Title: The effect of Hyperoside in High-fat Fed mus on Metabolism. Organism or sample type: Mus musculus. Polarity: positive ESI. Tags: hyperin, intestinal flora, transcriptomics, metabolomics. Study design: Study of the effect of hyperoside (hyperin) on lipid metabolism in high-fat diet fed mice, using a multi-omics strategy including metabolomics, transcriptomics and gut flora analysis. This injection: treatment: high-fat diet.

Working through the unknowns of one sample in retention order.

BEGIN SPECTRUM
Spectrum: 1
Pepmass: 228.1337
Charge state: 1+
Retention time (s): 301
90.0553  72 "C3H8NO2+"
97.0284  42 "C5H5O2+"
97.0650  160 "C6H9O+"
132.0767  498 "C4H10N3O2+"
141.0005  42
146.9612  92
163.9401  84
168.0745  44
181.9506  254
228.1344  999 "C10H18N3O3+ precursor"
END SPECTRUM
Tentative composition C10H18N3O3+. The call may need more than this one scan. Estimated probability 0.54.

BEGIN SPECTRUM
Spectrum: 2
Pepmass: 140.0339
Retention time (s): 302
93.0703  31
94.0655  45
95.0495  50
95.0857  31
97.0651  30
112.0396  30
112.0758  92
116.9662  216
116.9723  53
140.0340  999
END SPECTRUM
Ion C6H6NO3+, likely [M+H]+ of C6H5NO3; structure open.

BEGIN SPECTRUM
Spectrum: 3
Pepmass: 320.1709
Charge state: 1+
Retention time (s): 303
70.0656  57 "C4H8N+"
116.0705  49 "C5H10NO2+"
146.0633  53
228.1340  340 "C10H18N3O3+"
233.1276  110 "C13H17N2O2+"
260.1386  73 "C14H18N3O2+"
261.1228  999 "C14H17N2O3+"
303.1455  166 "C15H19N4O3+"
320.1707  892 "C15H22N5O3+ precursor"
END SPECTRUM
Tentatively N=C(N)NCCCC1NC(=O)C(Cc2ccc(O)cc2)NC1=O or a related isomer (C15H21N5O3, [M+H]+). Estimated probability 0.61.
Possible structures for C15H21N5O3 [M+H]+ (probability): N=C(N)NCCCC1NC(=O)C(Cc2ccc(O)cc2)NC1=O 61%; something else 39%

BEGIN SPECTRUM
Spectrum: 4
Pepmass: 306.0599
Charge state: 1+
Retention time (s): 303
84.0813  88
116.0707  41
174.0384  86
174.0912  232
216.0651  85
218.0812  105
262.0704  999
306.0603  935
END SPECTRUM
Mass differences fit CO2 to 262.0704. Formula candidates: C14H12NO7+ 0.93. Top candidate: [M+H]+ of C14H11NO7. Under C14H12NO7+: fragment formulas: 262.0704 C13H12NO5+, 218.0812 C12H12NO3+, 216.0651 C12H10NO3+, 174.0912 C11H12NO+.

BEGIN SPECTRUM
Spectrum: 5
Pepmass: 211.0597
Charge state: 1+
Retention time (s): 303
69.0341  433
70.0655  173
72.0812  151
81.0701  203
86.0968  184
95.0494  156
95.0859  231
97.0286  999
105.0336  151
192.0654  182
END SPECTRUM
Small ions: 97.0286 C5H5O2+, 95.0494 C6H7O+, 81.0701 C6H9+.

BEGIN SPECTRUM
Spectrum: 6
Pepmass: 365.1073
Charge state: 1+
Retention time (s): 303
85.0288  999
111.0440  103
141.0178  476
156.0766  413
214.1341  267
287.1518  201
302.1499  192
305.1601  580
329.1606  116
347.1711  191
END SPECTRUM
Ion C14H21O11+, likely [M+H]+ of C14H20O11; structure open.

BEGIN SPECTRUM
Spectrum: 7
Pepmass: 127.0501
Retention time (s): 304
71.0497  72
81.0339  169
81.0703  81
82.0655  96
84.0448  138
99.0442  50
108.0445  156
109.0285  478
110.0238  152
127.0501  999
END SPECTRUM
Ion formula C5H7N2O2+; adduct and structure open.

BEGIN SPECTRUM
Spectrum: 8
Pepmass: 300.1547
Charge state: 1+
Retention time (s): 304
70.0656  145 "C4H8N+"
113.0711  171 "C5H9N2O+"
116.0707  774 "C5H10NO2+"
141.0655  253 "C6H9N2O2+"
150.0910  132 "C9H12NO+"
157.0969  195 "C7H13N2O2+"
173.0918  363 "C7H13N2O3+"
185.0909  179
193.0316  999
199.1076  593 "C9H15N2O3+"
END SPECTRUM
Ion C13H22N3O5+, likely [M+H]+ of C13H21N3O5; structure open. Likely class: Carboxylic acids and derivatives. Estimated probability 0.81.
Possible structures (probability): Thr-Thr-Pro, CC(O)C(N)C(=O)NC(C(=O)N1CCCC1C(=O)O)C(C)O as [M+H-H2O]+ 15%; CC=C(N)C(=O)NC(C(=O)N1CCCC1C(=O)O)C(C)O as [M+H]+ (in silico) 4%; something else 81%

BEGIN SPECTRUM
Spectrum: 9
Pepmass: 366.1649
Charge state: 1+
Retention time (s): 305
110.0714  257 "C5H8N3+"
126.0551  109 "C6H8NO2+"
138.0548  146 "C7H8NO2+"
156.0766  999 "C6H10N3O2+"
167.0701  226 "C9H11O3+"
168.0653  102 "C8H10NO3+"
181.0857  302 "C10H13O3+"
186.0762  65 "C8H12NO4+"
211.0960  442 "C11H15O4+"
348.1637  65
END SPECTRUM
Tentative composition C17H24N3O6+. Estimated probability 0.60.

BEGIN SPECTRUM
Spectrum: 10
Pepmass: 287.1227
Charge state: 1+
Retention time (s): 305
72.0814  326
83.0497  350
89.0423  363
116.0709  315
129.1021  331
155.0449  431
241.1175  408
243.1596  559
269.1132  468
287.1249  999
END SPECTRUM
Mass differences fit H2O to 269.1132, CH2O2 to 241.1175. Small ions: 155.0449 C6H7N2O3+, 129.1021 C6H13N2O+, 116.0709 C5H10NO2+.

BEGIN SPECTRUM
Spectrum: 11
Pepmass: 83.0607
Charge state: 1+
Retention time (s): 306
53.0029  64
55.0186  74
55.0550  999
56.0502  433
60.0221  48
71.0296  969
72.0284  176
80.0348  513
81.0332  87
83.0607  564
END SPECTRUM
Mass differences fit HCN to 56.0502.

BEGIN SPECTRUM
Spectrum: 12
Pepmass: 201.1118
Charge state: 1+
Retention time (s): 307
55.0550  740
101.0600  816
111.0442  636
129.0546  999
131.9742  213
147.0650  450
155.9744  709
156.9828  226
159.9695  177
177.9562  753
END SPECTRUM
Possibly a dimer of the ion at 101.0600. Mass differences fit C6H10O4 to 55.0550. Small ions: 147.0650 C6H11O4+, 129.0546 C6H9O3+, 111.0442 C6H7O2+, 101.0600 C5H9O2+.

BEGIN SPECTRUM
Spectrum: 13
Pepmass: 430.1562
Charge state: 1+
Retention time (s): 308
117.0549  171 "C5H9O3+"
136.0617  90 "C5H6N5+"
137.0456  736 "C5H5N4O+"
152.0565  999 "C5H6N5O+"
298.1153  143 "C11H16N5O5+"
END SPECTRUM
Tentative composition C16H24N5O9+. Estimated probability 0.75.

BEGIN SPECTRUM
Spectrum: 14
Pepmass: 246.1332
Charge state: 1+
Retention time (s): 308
85.0288  583 "C4H5O2+"
86.0968  548 "C5H12N+"
102.0551  364 "C4H8NO2+"
131.0578  240
176.9846  228
200.1279  999 "C10H18NO3+"
202.9634  844
220.9738  577
228.1222  584 "C11H18NO4+"
246.1321  528 "C11H20NO5+ precursor"
END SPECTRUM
Ion C11H20NO5+, likely [M+H]+ of C11H19NO5; structure open. Likely class: Carboxylic acids and derivatives. Estimated probability 0.77.

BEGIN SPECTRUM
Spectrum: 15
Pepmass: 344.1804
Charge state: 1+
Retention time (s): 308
70.0657  76 "C4H8N+"
72.0812  63 "C4H10N+"
84.0811  78 "C5H10N+"
86.0606  513 "C4H8NO+"
100.0760  148 "C5H10NO+"
199.1074  77 "C9H15N2O3+"
212.0918  66 "C10H14NO4+"
227.1017  73 "C10H15N2O4+"
231.1335  999 "C10H19N2O4+"
344.1795  433 "C15H26N3O6+ precursor"
END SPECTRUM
Ion C15H26N3O6+, likely [M+H]+ of C15H25N3O6; structure open. Likely class: Carboxylic acids and derivatives. Estimated probability 0.86.

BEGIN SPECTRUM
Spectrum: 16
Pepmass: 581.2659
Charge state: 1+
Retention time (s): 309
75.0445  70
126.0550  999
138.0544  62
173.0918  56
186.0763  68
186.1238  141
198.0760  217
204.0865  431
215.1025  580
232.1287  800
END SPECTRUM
Small ions: 173.0918 C7H13N2O3+, 126.0550 C6H8NO2+, 75.0445 C3H7O2+.

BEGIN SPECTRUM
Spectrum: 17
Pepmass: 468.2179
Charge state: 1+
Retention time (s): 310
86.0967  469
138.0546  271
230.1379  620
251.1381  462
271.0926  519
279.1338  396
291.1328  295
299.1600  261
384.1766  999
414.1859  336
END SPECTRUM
Small ions: 138.0546 C7H8NO2+, 86.0967 C5H12N+. Possible markers: 86.0967 (leucine or isoleucine immonium).

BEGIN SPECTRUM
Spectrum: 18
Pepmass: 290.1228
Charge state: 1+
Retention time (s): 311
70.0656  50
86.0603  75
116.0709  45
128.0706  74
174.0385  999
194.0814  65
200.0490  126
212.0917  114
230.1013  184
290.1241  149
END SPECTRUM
Ion C12H20NO7+, likely [M+H]+ of C12H19NO7; structure open.

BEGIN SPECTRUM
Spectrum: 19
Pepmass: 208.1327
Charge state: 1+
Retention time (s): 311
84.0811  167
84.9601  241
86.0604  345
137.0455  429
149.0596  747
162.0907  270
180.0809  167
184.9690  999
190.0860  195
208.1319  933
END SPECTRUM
Tentative composition C12H18NO2+.

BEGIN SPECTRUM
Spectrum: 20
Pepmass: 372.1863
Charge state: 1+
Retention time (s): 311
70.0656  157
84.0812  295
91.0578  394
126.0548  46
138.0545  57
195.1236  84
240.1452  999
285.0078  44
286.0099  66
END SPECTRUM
Mass differences fit C5H8O4 to 240.1452. Small ions: 138.0545 C7H8NO2+, 84.0812 C5H10N+, 70.0656 C4H8N+. Possible markers: 84.0812 (lysine or pipecolate immonium), 70.0656 (proline immonium).

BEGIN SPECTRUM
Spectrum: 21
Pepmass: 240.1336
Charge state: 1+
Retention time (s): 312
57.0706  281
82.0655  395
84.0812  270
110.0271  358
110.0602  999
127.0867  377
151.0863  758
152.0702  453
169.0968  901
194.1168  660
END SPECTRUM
Small ions: 169.0968 C8H13N2O2+, 152.0702 C8H10NO2+, 151.0863 C8H11N2O+, 127.0867 C6H11N2O+, 110.0602 C6H8NO+, 84.0812 C5H10N+, 82.0655 C5H8N+. Possible markers: 84.0812 (lysine or pipecolate immonium). Formula candidates: C11H18N3O3+ 0.47.

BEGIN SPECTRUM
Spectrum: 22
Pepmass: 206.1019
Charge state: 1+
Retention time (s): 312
95.0607  186
100.0759  466 "C5H10NO+"
109.1015  91
116.0706  999 "C5H10NO2+"
144.1013  127 "C7H14NO2+"
149.0232  316
150.0266  165
162.1023  349
170.0809  131 "C8H12NO3+"
188.0917  358 "C8H14NO4+"
END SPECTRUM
Ion C8H16NO5+, likely [M+H]+ of C8H15NO5; structure open. Estimated probability 0.79.

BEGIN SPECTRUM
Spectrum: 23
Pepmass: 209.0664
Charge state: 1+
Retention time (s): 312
70.0657  52
81.0704  43 "C6H9+"
84.0812  55
87.0443  204 "C4H7O2+"
123.0919  137
137.0456  744 "C5H5N4O+"
149.0597  58
163.0866  63
191.0565  85 "C8H7N4O2+"
209.0666  999 "C8H9N4O3+ precursor"
END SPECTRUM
Ion C8H9N4O3+, likely [M+H]+ of C8H8N4O3; structure open. Estimated probability 0.80.

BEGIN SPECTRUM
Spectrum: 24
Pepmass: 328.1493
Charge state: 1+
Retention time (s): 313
70.0657  999 "C4H8N+"
85.0286  229 "C4H5O2+"
87.0445  680 "C4H7O2+"
111.0445  343 "C6H7O2+"
116.0707  415 "C5H10NO2+"
129.0546  323 "C6H9O3+"
147.0650  217 "C6H11O4+"
185.0919  404 "C8H13N2O3+"
213.0866  395 "C9H13N2O4+"
231.0976  207 "C9H15N2O5+"
END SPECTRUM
Ion C14H22N3O6+, likely [M+H]+ of C14H21N3O6; structure open. Estimated probability 0.79.
Possible structures for C14H21N3O6 [M+H]+ (probability): Pro-Asp-Pro, O=C(O)CC(NC(=O)C1CCCN1)C(=O)N1CCCC1C(=O)O 19%; Asp-Pro-Pro, NC(CC(=O)O)C(=O)N1CCCC1C(=O)N1CCCC1C(=O)O 8%; something else 73%

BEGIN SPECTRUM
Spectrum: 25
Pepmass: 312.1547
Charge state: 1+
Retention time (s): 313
84.0813  726 "C5H10N+"
112.0760  340 "C6H10NO+"
150.0547  999 "C8H8NO2+"
197.0912  429 "C9H13N2O3+"
199.1073  717 "C9H15N2O3+"
203.1182  356 "C12H15N2O+"
230.1278  581 "C13H16N3O+"
248.1383  530
294.1455  569 "C14H20N3O4+"
312.1543  830 "C14H22N3O5+ precursor"
END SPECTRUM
Tentatively CC(=O)N1CCCC1C(=O)NCC(=O)N1CCCC1C(=O)O or a related isomer (C14H21N3O5, [M+H]+). Estimated probability 0.67.
Possible structures for C14H21N3O5 [M+H]+ (probability): CC(=O)N1CCCC1C(=O)NCC(=O)N1CCCC1C(=O)O 67%; something else 33%

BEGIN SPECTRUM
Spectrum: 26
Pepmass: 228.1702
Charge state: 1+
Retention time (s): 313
84.0811  76 "C5H10N+"
127.0865  105 "C6H11N2O+"
146.9611  66
163.9397  81
181.9506  188
183.1489  106 "C10H19N2O+"
193.0971  67
211.1082  50
211.1438  999 "C11H19N2O2+"
228.1703  578 "C11H22N3O2+ precursor"
END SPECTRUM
Ion C11H22N3O2+, likely [M+H]+ of C11H21N3O2; structure open. Estimated probability 0.86.
Possible structures for C11H21N3O2 [M+H]+ (probability): 3-(4-aminobutyl)-6-propan-2-ylpiperazine-2,5-dione, CC(C)C1NC(=O)C(CCCCN)NC1=O (in silico) 18%; something else 82%

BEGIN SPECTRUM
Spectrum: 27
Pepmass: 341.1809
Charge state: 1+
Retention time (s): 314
70.0657  999 "C4H8N+"
84.0812  77 "C5H10N+"
115.0867  312 "C5H11N2O+"
116.0708  57 "C5H10NO2+"
187.1077  52 "C8H15N2O3+"
198.1233  283 "C9H16N3O2+"
226.1183  742 "C10H16N3O3+"
227.1022  106 "C10H15N2O4+"
263.1389  54 "C14H19N2O3+"
END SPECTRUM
Tentatively Pro-Gln-Pro, NC(=O)CCC(NC(=O)C1CCCN1)C(=O)N1CCCC1C(=O)O or a related isomer (C15H24N4O5, [M+H]+). Likely class: Polypeptides. Estimated probability 0.53.
Possible structures for C15H24N4O5 [M+H]+ (probability): Pro-Gln-Pro, NC(=O)CCC(NC(=O)C1CCCN1)C(=O)N1CCCC1C(=O)O 53%; something else 47%

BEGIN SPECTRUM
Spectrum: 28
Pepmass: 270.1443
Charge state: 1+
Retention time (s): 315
70.0657  999 "C4H8N+"
81.0703  136 "C6H9+"
84.0813  135 "C5H10N+"
97.0290  131 "C5H5O2+"
116.0707  410 "C5H10NO2+"
127.0866  200 "C6H11N2O+"
155.0814  363 "C7H11N2O2+"
173.0919  652 "C7H13N2O3+"
253.1539  279
270.1444  190 "C12H20N3O4+ precursor"
END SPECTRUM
Likely Pro-Gly-Pro, O=C(NCC(=O)N1CCCC1C(=O)O)C1CCCN1 or a close isomer (C12H19N3O4, [M+H]+). Estimated probability 0.70.
Possible structures for C12H19N3O4 [M+H]+ (probability): Pro-Gly-Pro, O=C(NCC(=O)N1CCCC1C(=O)O)C1CCCN1 70%; Gly-Pro-Pro, NCC(=O)N1CCCC1C(=O)N1CCCC1C(=O)O 4%; Pro-Pro-Gly, O=C(O)CNC(=O)C1CCCN1C(=O)C1CCCN1 3%; something else 23%

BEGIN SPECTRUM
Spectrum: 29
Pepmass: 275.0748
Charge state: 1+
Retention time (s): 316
84.0813  150 "C5H10N+"
86.0968  53
116.0707  54 "C5H10NO2+"
130.0863  145
142.0862  62 "C7H12NO2+"
159.0276  999 "C5H4N4NaO+"
187.1076  62
191.1541  93
205.1184  137
229.1543  69
END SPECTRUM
Tentatively Deoxyinosine, O=c1[nH]cnc2c1ncn2C1CC(O)C(CO)O1 (C10H12N4O4, [M+Na]+). Estimated probability 0.56.
Possible structures for C10H12N4O4 [M+Na]+ (probability): Deoxyinosine, O=c1[nH]cnc2c1ncn2C1CC(O)C(CO)O1 56%; something else 44%

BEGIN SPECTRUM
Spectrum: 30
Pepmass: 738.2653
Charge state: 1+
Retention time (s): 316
73.0289  62 "C3H5O2+"
85.0288  387 "C4H5O2+"
97.0287  513 "C5H5O2+"
115.0391  210 "C5H7O3+"
127.0390  379 "C6H7O3+"
157.0496  119 "C7H9O4+"
175.0600  999 "C7H11O5+"
211.0596  75 "C10H11O5+"
END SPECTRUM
Ion C27H48NO22+, likely [M+NH4]+ of C27H44O22; structure open. Estimated probability 0.77.
